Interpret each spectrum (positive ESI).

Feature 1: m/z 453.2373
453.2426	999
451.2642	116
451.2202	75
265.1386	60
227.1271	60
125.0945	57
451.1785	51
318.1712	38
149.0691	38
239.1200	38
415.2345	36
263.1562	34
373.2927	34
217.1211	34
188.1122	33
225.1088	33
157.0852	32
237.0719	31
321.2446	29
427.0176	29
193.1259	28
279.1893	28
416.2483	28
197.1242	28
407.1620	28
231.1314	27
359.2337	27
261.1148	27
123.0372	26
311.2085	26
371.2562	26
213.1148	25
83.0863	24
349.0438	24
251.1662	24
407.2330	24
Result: Precursor loses CH2O2 to 407.2330. By mass alone: 83.0863 C6H11+. No formula scored well. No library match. tR 291 s.

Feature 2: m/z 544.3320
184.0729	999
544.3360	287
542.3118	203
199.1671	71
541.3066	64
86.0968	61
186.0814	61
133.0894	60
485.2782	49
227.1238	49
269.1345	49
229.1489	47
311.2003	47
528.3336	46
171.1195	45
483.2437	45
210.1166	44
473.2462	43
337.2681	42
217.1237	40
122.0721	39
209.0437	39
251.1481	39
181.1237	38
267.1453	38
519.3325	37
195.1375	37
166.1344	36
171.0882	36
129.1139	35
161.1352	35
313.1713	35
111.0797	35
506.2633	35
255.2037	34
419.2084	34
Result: Likely formula C28H50NO7P ([M+H]+, ion C28H51NO7P+). Class: Glycerophospholipids. This scan alone may not settle the call. (p = 0.82). tR 340 s.
Fragment ions: m/z 86.0968 C5H12N+; m/z 184.0729 C5H15NO4P+; m/z 217.1237 C14H17O2+; m/z 269.1345 C21H17+; m/z 311.2003 C14H32O5P+; m/z 544.3360 precursor

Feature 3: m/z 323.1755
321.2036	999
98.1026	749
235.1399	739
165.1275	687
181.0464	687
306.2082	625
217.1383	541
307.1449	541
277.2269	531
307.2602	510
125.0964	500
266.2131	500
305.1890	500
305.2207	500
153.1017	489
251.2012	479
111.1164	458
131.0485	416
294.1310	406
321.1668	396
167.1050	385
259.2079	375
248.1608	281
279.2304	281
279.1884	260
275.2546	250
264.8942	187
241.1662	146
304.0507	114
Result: Precursor loses CO2 to 279.1884. By mass alone: 111.1164 C8H15+. No formula scored well. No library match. tR 333 s.

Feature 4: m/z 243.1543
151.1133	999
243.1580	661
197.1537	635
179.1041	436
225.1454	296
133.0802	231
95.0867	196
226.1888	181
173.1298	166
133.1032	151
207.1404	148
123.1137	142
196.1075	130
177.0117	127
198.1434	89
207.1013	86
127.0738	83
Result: Precursor loses H2O to 225.1454. By mass alone: 151.1133 C10H15O+, 95.0867 C7H11+. No formula scored well. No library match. tR 299 s.

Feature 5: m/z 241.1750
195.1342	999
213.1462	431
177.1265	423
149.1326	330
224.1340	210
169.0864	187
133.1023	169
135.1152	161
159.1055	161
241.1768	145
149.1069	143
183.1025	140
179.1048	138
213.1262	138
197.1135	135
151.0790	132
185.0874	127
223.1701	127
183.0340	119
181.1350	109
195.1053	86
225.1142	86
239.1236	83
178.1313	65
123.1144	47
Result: Precursor loses C2H4 to 213.1462, C2H6O to 195.1342. No formula scored well. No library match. tR 311 s.

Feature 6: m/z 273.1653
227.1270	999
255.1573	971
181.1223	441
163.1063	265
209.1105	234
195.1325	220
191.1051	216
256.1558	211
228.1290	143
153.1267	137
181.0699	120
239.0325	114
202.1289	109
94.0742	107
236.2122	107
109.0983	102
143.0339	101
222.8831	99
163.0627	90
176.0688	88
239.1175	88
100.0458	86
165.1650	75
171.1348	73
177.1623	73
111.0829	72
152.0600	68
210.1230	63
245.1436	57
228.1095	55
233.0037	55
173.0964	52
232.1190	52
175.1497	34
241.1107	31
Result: Likely formula C14H24O5 ([M+H]+, ion C14H25O5+). This scan alone may not settle the call. (p = 0.83). tR 273 s.
Fragment ions: m/z 143.0339 C6H7O4+; m/z 153.1267 C10H17O+; m/z 165.1650 C12H21+; m/z 173.0964 C12H13O+; m/z 181.1223 C11H17O2+ loss of C3H8O3; m/z 191.1051 C12H15O2+ loss of C2H10O3; m/z 227.1270 C12H19O4+ loss of C2H6O; m/z 255.1573 C14H23O4+ loss of H2O

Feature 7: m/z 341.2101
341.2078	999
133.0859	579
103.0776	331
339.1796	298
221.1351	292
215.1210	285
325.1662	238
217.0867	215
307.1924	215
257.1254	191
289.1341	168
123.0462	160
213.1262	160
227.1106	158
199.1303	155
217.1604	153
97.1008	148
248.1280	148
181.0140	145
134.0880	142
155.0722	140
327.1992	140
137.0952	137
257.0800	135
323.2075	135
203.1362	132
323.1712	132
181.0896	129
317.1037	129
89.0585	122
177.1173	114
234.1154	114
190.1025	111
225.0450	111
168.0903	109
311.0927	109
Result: By mass alone: 97.1008 C7H13+, 89.0585 C4H9O2+. Commonly read as 89.0585 (polyethylene glycol unit), though other structures fit. No formula scored well. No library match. tR 238 s.

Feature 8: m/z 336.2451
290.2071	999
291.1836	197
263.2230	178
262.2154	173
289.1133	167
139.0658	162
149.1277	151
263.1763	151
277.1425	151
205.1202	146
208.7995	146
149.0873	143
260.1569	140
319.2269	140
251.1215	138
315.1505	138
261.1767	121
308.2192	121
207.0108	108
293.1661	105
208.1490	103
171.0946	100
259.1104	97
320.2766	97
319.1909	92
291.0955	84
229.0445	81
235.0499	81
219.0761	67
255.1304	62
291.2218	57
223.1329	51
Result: Precursor loses C2H4 to 308.2192, C2H6O to 290.2071. By mass alone: 149.1277 C6H17N2O2+. No formula scored well. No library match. tR 276 s.

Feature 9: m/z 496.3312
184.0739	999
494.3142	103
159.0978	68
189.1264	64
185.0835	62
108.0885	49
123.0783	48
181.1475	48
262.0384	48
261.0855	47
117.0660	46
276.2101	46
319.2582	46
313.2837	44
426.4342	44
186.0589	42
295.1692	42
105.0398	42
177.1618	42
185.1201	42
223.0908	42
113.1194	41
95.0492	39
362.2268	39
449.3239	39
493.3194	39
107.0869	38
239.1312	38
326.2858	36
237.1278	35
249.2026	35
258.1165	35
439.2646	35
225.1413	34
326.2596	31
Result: Ion formula probably C24H51NO7P+. This scan alone may not settle the call. (p = 0.72). tR 349 s.
Fragment ions: m/z 184.0739 C5H15NO4P+; m/z 189.1264 C13H17O+; m/z 295.1692 C13H28O5P+

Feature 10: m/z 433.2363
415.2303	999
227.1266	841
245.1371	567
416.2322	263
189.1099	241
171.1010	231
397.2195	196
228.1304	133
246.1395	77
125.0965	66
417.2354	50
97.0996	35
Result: Ion formula probably C21H37O9+. tR 269 s.
Fragment ions: m/z 125.0965 C8H13O+; m/z 171.1010 C9H15O3+; m/z 227.1266 C12H19O4+; m/z 245.1371 C12H21O5+; m/z 397.2195 C21H33O7+ loss of 2 H2O; m/z 415.2303 C21H35O8+ loss of H2O

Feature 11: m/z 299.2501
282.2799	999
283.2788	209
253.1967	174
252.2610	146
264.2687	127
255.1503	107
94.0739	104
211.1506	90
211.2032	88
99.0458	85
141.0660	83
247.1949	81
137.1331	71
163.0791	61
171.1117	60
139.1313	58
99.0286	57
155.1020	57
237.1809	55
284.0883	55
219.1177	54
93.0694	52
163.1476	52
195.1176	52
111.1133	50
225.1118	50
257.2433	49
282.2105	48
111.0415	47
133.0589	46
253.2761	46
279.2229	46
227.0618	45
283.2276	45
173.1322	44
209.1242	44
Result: By mass alone: 137.1331 C10H17+, 99.0458 C5H7O2+. No formula scored well. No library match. tR 333 s.

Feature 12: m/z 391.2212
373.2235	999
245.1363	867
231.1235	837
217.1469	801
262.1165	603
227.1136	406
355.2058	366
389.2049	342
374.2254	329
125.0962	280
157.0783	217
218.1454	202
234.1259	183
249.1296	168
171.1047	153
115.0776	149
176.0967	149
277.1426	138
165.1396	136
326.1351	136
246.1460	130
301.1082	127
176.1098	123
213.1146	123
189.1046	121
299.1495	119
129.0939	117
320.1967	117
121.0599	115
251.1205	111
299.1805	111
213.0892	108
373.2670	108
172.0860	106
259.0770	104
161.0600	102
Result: Precursor loses 2 H2O to 355.2058. By mass alone: 165.1396 C10H17N2+. No formula scored well. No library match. tR 242 s.

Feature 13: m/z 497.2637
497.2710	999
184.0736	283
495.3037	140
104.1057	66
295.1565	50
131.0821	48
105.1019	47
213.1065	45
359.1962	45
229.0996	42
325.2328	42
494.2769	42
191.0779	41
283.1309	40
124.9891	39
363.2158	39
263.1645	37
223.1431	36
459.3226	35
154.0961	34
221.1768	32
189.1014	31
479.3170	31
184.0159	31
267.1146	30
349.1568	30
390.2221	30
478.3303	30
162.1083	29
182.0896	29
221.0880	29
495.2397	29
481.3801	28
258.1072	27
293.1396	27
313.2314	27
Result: By mass alone: 105.1019 C4H13N2O+, 104.1057 C5H14NO+. Commonly read as 104.1057 (choline), though other structures fit. No formula scored well. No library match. tR 359 s.

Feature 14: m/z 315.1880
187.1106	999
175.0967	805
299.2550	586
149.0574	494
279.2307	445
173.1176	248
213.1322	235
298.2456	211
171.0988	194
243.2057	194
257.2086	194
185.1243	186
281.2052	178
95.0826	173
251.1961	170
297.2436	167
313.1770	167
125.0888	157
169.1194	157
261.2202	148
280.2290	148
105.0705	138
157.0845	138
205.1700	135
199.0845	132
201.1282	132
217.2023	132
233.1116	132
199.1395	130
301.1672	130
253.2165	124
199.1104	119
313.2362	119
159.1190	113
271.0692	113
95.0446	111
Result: Precursor loses H2S to 281.2052. By mass alone: 105.0705 C8H9+. No formula scored well. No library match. tR 342 s.

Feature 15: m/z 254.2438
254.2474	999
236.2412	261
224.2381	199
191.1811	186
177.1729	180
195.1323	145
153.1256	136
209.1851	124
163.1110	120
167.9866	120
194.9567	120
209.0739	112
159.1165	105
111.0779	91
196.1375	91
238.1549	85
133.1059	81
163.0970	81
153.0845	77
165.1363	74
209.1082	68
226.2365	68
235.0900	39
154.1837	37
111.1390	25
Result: Ion formula probably C16H32NO+. This ion alone may not settle the call. tR 298 s.

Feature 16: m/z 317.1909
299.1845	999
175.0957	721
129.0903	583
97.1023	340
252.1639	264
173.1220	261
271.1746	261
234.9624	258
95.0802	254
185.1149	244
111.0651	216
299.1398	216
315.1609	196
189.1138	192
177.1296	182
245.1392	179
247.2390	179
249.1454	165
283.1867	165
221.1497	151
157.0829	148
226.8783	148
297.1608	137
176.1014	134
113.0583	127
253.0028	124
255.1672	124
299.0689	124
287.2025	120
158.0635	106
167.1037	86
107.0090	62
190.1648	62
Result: Precursor loses H2O to 299.1845. By mass alone: 111.0651 C4H7N4+, 97.1023 C7H13+. Ranked ion formulas (unconfirmed): C12H25N6O4+, score 0.09. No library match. tR 273 s.

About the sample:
Sample origin: Mus musculus
Mass spectrometer: maXis
Preparation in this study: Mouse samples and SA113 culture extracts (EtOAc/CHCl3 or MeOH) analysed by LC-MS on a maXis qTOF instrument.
Group: G2
Study: Staphylococcus aureus SA113 - Mice atopic dermatitis experiments
MassIVE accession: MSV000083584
